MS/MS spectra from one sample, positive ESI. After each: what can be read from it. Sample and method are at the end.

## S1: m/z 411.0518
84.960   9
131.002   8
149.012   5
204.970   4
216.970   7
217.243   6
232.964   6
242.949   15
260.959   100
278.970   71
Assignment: Reads as inorganic or metal-containing ion. Eluted at 1.5 min.

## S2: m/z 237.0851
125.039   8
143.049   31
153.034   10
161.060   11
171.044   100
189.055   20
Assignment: Reads as calcium adduct ion (CaC11H19NS+). Eluted at 1.5 min.

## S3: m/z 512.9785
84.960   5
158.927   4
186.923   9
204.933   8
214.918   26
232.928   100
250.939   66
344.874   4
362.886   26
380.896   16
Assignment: Reads as inorganic or metal-containing ion. Eluted at 1.5 min.

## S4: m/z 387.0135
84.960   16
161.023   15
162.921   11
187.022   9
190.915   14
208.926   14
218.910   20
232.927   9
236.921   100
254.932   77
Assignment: Reads as inorganic or metal-containing ion. Eluted at 1.6 min.

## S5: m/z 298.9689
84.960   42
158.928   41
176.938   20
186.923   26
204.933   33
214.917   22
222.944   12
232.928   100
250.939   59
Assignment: Reads as inorganic or metal-containing ion. Eluted at 1.4 min.

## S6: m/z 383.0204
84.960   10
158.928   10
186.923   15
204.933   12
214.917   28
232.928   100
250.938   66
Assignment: Reads as inorganic or metal-containing ion. Eluted at 1.6 min.

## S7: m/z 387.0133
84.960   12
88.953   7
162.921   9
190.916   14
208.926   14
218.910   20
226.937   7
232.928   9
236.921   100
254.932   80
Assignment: Reads as inorganic or metal-containing ion. Eluted at 1.3 min.

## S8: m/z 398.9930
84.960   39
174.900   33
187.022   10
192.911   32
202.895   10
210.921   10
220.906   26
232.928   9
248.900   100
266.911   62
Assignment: Reads as inorganic or metal-containing ion. Eluted at 1.7 min.

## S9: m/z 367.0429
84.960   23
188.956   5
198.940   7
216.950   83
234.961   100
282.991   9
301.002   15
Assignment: Reads as inorganic or metal-containing ion. Eluted at 1.5 min.

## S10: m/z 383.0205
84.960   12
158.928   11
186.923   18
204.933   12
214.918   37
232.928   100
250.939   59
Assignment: Reads as inorganic or metal-containing ion. Eluted at 1.4 min.

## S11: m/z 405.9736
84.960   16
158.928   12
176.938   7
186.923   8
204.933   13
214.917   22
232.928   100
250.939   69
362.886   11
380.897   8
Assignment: Reads as inorganic or metal-containing ion. Eluted at 1.4 min.

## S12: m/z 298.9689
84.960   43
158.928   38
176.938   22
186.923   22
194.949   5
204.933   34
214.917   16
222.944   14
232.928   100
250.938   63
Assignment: Reads as inorganic or metal-containing ion. Eluted at 1.5 min.

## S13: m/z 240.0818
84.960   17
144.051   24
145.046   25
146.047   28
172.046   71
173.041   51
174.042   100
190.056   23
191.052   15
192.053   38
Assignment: No annotation. Eluted at 1.5 min.

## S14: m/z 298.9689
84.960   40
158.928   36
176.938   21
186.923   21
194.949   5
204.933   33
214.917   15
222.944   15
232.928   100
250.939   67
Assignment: Reads as inorganic or metal-containing ion. Eluted at 1.6 min.

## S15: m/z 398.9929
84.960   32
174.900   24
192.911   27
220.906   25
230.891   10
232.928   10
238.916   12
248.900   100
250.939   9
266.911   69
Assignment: Reads as inorganic or metal-containing ion. Eluted at 1.6 min.

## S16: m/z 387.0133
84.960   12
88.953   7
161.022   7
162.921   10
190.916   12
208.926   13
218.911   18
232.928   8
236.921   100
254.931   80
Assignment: Reads as inorganic or metal-containing ion. Eluted at 1.4 min.

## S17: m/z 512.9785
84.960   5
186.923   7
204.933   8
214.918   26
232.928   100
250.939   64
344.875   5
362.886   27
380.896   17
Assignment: Reads as inorganic or metal-containing ion. Eluted at 1.3 min.

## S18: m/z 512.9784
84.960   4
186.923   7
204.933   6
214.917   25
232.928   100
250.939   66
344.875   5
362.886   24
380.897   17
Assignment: Reads as inorganic or metal-containing ion. Eluted at 1.4 min.

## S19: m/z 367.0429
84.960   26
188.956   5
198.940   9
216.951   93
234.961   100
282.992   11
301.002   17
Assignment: Reads as inorganic or metal-containing ion. Eluted at 1.4 min.

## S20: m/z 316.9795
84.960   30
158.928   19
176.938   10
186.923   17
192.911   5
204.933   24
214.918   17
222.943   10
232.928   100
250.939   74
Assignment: Reads as inorganic or metal-containing ion. Eluted at 1.4 min.

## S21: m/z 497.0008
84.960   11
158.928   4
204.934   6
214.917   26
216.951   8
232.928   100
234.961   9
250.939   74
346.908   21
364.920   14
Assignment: Reads as inorganic or metal-containing ion. Eluted at 1.5 min.

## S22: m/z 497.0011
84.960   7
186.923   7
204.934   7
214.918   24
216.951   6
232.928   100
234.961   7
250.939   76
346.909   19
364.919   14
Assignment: Reads as inorganic or metal-containing ion. Eluted at 1.4 min.

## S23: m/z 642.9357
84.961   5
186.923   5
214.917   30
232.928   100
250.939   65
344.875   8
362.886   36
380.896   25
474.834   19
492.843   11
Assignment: Reads as inorganic or metal-containing ion. Eluted at 1.4 min.

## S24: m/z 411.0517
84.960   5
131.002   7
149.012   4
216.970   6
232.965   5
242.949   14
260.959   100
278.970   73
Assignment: Reads as inorganic or metal-containing ion. Eluted at 1.4 min.

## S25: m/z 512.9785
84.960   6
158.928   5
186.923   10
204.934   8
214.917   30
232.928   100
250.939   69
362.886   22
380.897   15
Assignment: Reads as inorganic or metal-containing ion. Eluted at 1.6 min.

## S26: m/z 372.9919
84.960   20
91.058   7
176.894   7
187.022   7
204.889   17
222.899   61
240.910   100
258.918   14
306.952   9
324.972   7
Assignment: Reads as inorganic or metal-containing ion. Eluted at 1.7 min.

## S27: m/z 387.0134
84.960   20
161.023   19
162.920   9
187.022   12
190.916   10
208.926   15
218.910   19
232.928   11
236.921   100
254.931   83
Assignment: Reads as inorganic or metal-containing ion. Eluted at 1.7 min.

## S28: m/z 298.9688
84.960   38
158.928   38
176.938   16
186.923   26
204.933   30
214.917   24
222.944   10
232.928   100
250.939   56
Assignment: Reads as inorganic or metal-containing ion. Eluted at 1.3 min.

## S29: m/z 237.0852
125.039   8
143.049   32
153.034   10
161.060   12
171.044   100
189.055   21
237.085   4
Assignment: Reads as calcium adduct ion (CaC11H19NS+). Eluted at 1.6 min.

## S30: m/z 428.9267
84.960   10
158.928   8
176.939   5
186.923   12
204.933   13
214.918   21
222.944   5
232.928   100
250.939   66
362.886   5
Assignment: Reads as inorganic or metal-containing ion. Eluted at 1.4 min.

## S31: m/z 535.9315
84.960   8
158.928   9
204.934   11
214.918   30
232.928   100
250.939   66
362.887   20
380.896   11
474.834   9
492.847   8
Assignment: Reads as inorganic or metal-containing ion. Eluted at 1.4 min.

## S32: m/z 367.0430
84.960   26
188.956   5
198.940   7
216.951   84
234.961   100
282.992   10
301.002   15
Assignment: Reads as inorganic or metal-containing ion. Eluted at 1.6 min.

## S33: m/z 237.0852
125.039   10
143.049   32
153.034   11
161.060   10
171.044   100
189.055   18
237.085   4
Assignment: Reads as calcium adduct ion (CaC11H19NS+). Eluted at 1.4 min.

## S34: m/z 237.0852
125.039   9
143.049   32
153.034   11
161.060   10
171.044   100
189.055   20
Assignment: Reads as calcium adduct ion (CaC11H19NS+). Eluted at 1.4 min.

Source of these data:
Organism: Rivularia sp.
Mass spectrometer: Q Exactive HF
Material: cyanobacterial biofilm crude extract
Study: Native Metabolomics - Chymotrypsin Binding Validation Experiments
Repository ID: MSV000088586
